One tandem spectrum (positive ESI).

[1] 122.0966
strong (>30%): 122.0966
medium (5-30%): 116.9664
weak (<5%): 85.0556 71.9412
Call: Ion formula probably C8H12N+. A better scan would help confirm this. Elutes at 12.5 min.

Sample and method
MS platform: Q Exactive
Method: iterative inclusion list acquisition
Run type: blank
Data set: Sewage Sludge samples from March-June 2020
